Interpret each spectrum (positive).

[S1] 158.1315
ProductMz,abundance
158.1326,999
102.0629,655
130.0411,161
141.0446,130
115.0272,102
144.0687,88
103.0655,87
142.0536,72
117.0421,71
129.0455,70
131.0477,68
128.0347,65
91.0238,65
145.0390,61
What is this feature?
No confident match or formula. tR 4.0 min.

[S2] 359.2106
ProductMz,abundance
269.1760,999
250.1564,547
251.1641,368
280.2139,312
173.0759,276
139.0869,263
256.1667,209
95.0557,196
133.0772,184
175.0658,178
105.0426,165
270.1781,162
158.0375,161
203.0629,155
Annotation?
Low-mass fragments fit 139.0869 C7H11N2O+. tR 4.0 min.

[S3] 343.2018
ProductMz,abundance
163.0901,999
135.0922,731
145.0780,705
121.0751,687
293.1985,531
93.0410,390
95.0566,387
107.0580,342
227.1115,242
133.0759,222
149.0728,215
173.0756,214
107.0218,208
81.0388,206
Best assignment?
Tentative composition C20H27N2O3+. tR 4.1 min.

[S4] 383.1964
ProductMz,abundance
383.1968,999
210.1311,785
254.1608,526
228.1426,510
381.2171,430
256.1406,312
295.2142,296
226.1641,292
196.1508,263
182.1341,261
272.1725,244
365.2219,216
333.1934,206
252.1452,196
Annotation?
Unknown. tR 4.1 min.

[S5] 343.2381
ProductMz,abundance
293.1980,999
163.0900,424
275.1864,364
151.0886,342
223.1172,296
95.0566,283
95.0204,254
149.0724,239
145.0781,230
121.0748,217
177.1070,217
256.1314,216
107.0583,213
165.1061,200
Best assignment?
No annotation. tR 4.3 min.

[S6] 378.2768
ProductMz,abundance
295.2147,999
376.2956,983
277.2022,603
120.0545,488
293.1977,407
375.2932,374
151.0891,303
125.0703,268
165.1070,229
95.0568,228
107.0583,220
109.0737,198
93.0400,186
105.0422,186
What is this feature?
No confident match or formula. tR 4.3 min.

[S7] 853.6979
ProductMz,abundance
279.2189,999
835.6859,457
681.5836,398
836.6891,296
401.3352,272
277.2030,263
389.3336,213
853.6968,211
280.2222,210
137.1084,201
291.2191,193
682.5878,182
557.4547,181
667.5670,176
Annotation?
Neutral losses: H2O to 835.6859. tR 5.1 min.

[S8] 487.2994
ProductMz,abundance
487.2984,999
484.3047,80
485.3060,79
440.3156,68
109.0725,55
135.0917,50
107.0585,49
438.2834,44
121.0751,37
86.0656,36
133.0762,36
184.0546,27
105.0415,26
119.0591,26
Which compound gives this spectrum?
Low-mass fragments fit 135.0917 C8H11N2+, 133.0762 C8H9N2+. tR 5.4 min.

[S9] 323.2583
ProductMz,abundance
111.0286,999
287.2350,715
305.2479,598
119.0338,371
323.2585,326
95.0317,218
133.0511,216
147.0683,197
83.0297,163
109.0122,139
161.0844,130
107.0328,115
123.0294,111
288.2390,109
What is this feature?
Tentative composition C20H35O3+. Much of the strong signal is not assigned to this ion. tR 5.5 min.

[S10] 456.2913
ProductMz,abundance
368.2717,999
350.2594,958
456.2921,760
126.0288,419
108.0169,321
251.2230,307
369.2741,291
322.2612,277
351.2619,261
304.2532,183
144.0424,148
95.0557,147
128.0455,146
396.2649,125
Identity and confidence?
Not annotated. tR 5.9 min.

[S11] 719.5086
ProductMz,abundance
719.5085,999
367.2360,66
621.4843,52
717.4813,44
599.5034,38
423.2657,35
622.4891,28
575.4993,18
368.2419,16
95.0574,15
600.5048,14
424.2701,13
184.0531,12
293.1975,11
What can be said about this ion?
Unknown. tR 5.9 min.

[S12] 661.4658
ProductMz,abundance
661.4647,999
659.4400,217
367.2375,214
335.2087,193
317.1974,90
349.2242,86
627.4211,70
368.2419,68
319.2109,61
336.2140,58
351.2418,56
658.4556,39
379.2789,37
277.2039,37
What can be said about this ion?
Not annotated. tR 6.0 min.

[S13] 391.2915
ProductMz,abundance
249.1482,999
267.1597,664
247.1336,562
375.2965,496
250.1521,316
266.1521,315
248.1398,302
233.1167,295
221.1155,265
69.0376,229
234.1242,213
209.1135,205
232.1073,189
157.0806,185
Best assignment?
No annotation. tR 6.1 min.

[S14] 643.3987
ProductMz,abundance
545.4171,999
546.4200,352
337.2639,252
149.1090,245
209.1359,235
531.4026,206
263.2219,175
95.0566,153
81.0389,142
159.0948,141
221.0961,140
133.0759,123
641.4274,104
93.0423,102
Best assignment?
Low-mass fragments fit 133.0759 C8H9N2+. tR 6.2 min.

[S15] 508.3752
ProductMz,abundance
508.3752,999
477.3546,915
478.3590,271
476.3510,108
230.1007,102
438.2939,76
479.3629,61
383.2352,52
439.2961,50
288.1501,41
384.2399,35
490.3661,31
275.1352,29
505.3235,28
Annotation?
Candidate ion formulas, none certain: C28H50N3O5+ 0.33. tR 7.7 min.

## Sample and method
Organism or sample type: Ramaria gelatonosa var. oregonensis
Acquired on: impact HD
Run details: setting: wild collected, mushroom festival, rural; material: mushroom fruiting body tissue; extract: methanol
Project: Mount Pisgah Mushrooms 2019 Samples
